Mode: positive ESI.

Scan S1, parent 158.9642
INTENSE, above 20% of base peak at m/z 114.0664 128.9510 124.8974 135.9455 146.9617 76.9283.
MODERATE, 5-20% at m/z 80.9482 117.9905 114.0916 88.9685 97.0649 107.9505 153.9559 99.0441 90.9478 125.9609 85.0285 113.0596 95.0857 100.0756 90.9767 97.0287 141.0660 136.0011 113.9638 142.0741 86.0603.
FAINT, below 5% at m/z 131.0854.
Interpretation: Reads as inorganic or metal-containing ion. This scan alone may not settle the call. Confidence 0.78. Elutes at 0.6 min.

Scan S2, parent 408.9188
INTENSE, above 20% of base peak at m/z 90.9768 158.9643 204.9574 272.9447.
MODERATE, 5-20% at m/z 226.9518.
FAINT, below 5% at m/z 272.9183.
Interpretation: Reads as inorganic or metal-containing ion. Confidence 0.80. Elutes at 0.6 min.

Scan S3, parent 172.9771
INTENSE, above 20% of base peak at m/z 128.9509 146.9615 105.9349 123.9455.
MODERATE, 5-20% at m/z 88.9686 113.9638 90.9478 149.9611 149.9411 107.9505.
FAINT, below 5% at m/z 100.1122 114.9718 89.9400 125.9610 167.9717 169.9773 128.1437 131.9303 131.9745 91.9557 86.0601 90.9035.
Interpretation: Reads as inorganic or metal-containing ion. Confidence 0.80. Elutes at 0.8 min.

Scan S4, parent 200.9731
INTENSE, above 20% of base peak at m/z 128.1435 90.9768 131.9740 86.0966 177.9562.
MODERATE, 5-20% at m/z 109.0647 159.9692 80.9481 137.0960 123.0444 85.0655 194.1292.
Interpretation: Reads as inorganic or metal-containing ion. Confidence 0.80. Elutes at 0.6 min.

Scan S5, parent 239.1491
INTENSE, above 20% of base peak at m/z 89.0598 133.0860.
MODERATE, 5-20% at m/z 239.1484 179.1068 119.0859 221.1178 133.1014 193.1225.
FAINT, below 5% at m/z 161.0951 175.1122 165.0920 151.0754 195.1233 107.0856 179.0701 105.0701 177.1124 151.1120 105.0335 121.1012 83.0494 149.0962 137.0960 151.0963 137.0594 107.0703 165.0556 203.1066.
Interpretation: Assigned ions: 133.0860 C6H13O3+, 89.0598 C4H9O2+. [M+H]+ of C10H22O6, probably pentaethylene glycol, OCCOCCOCCOCCOCCO. Confidence 0.85. Elutes at 1.2 min.
Chance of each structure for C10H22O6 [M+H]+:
  pentaethylene glycol, OCCOCCOCCOCCOCCO 0.85
  something else 0.15

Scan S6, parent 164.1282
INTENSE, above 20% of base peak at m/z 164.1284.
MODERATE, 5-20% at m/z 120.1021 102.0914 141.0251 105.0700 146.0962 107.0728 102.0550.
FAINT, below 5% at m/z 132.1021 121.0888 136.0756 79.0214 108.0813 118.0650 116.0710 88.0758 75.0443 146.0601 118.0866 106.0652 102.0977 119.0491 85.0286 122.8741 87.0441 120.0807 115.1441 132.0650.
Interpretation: Mass differences fit CH4O to 132.1021, C2H6O to 118.0866. Main product ions: 120.1021 C5H14NO2+, 102.0914 C5H12NO+. Ion C7H18NO3+, likely [M+H]+ of C7H17NO3; structure open. Elutes at 0.7 min.

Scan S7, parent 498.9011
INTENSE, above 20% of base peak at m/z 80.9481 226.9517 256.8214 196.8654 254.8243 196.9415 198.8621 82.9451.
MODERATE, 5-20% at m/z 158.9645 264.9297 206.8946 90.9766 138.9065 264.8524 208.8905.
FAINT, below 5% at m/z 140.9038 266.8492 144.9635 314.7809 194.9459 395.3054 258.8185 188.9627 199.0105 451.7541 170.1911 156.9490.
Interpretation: Reads as inorganic or metal-containing ion. Confidence 0.80. Elutes at 0.6 min.

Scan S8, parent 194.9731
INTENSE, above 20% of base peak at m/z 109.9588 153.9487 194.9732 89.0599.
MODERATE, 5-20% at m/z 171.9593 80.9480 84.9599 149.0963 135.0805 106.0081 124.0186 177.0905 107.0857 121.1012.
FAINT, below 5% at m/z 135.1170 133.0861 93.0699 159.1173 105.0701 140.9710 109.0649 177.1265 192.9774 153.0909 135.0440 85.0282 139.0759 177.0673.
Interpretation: No confident match or formula. Elutes at 0.6 min.

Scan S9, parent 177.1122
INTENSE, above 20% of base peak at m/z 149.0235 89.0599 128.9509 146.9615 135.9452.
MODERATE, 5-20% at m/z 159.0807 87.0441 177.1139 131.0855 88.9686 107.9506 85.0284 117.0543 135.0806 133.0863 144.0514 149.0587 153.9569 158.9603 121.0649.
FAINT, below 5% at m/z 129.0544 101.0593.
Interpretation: Peaks explained: 133.0863 C6H13O3+, 129.0544 C6H9O3+, 117.0543 C5H9O3+, 89.0599 C4H9O2+, 87.0441 C4H7O2+, 85.0284 C4H5O2+. Composition C8H17O4+; not identified further. Some main peaks are unassigned, so the spectrum may be mixed. Elutes at 2.4 min.

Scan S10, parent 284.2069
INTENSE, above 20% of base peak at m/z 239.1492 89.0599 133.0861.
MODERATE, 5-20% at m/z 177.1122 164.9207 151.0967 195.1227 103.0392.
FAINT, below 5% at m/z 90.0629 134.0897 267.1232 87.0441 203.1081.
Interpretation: Mass differences fit C2H7N to 239.1492. Fragments: 239.1492 C10H23O6+, 195.1227 C8H19O5+, 151.0967 C6H15O4+, 133.0861 C6H13O3+, 103.0392 C4H7O3+, 89.0599 C4H9O2+. [M+NH4]+ of C12H26O6; best candidate, uncertain: 3,6,9,12,15-Pentaoxaheptadecan-1-ol, CCOCCOCCOCCOCCOCCO. Confidence 0.54. Elutes at 0.7 min.
Chance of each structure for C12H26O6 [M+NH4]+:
  3,6,9,12,15-Pentaoxaheptadecan-1-ol, CCOCCOCCOCCOCCOCCO 0.54
  something else 0.46

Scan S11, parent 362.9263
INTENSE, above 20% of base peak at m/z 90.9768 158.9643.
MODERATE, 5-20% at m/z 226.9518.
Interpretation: Reads as inorganic or metal-containing ion. Confidence 0.80. Elutes at 0.6 min.

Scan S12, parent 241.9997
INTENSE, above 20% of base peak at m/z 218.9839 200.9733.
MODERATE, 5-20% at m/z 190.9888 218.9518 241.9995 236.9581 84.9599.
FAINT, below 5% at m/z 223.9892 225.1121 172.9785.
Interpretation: Reads as inorganic or metal-containing ion. Confidence 0.80. Elutes at 0.6 min.

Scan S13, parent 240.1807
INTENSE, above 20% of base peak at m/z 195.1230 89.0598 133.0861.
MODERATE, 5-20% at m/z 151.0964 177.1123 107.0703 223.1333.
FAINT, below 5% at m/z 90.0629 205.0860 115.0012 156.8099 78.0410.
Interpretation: Mass differences fit C2H7N to 195.1230. Main product ions: 195.1230 C8H19O5+, 89.0598 C4H9O2+. [M+NH4]+ of C10H22O5, probably 3,6,9,12-Tetraoxatetradecan-1-ol, CCOCCOCCOCCOCCO. Confidence 0.72. Elutes at 1.2 min.
Chance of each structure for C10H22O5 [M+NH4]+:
  3,6,9,12-Tetraoxatetradecan-1-ol, CCOCCOCCOCCOCCO 0.72
  something else 0.28

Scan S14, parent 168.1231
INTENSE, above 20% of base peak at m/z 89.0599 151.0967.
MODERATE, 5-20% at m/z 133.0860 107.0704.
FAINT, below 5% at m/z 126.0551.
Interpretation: Mass differences fit NH3 to 151.0967, H2O + NH3 to 133.0860. Fragment formulas: 151.0967 C6H15O4+, 89.0599 C4H9O2+. [M+NH4]+ of C6H14O4, probably Triethylene glycol, OCCOCCOCCO. Class: Organooxygen compounds. Confidence 0.81. Elutes at 1.0 min.
Chance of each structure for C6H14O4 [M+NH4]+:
  Triethylene glycol, OCCOCCOCCO 0.81
  something else 0.19

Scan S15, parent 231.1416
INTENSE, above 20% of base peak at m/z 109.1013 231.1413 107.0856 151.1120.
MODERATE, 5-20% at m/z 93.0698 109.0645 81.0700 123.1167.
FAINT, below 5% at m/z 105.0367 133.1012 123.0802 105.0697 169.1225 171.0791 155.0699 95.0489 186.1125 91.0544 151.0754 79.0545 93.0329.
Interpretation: Best ion formula, uncertain: C12H23O2S+. The call may need more than this one scan. Confidence 0.83. Elutes at 2.3 min.

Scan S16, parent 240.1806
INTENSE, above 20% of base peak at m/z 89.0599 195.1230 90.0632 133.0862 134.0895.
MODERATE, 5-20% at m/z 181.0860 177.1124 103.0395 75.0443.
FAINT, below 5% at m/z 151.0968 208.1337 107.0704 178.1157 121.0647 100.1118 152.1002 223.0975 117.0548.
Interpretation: Mass differences fit C2H7N to 195.1230. Peaks explained: 195.1230 C8H19O5+, 177.1124 C8H17O4+, 151.0968 C6H15O4+, 103.0395 C4H7O3+, 89.0599 C4H9O2+, 75.0443 C3H7O2+. [M+NH4]+ of C10H22O5, probably 3,6,9,12-Tetraoxatetradecan-1-ol, CCOCCOCCOCCOCCO. Confidence 0.74. Elutes at 0.7 min.
Chance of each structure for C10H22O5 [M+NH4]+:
  3,6,9,12-Tetraoxatetradecan-1-ol, CCOCCOCCOCCOCCO 0.74
  something else 0.26

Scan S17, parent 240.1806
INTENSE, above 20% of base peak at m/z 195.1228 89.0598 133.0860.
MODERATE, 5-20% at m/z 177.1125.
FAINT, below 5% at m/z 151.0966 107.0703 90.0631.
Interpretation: Mass differences fit C2H7N to 195.1228. Fragments: 195.1228 C8H19O5+, 177.1125 C8H17O4+, 151.0966 C6H15O4+, 89.0598 C4H9O2+. [M+NH4]+ of C10H22O5, probably 3,6,9,12-Tetraoxatetradecan-1-ol, CCOCCOCCOCCOCCO. Confidence 0.73. Elutes at 1.6 min.
Chance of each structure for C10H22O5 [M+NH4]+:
  3,6,9,12-Tetraoxatetradecan-1-ol, CCOCCOCCOCCOCCO 0.73
  something else 0.27

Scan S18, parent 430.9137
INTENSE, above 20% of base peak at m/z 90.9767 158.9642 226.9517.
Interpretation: Likely salt cluster ion: C6H6O12Na7+. Confidence 0.84. Elutes at 0.6 min.

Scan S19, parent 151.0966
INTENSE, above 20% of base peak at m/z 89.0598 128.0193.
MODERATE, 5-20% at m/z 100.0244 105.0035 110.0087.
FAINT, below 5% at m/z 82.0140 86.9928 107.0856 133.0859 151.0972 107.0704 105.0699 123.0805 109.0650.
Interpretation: [M+H]+ of C6H14O4, probably Triethylene glycol, OCCOCCOCCO. Class: Organooxygen compounds. Confidence 0.80. Elutes at 1.0 min.
Chance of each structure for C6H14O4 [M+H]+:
  Triethylene glycol, OCCOCCOCCO 0.80
  something else 0.20

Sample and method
Source given for the study: Ocean Environmental Samples
Acquired on: Q Exactive
Study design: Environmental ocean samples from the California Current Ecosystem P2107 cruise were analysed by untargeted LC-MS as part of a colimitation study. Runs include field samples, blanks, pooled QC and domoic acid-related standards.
This injection: method: Q Exactive
Project: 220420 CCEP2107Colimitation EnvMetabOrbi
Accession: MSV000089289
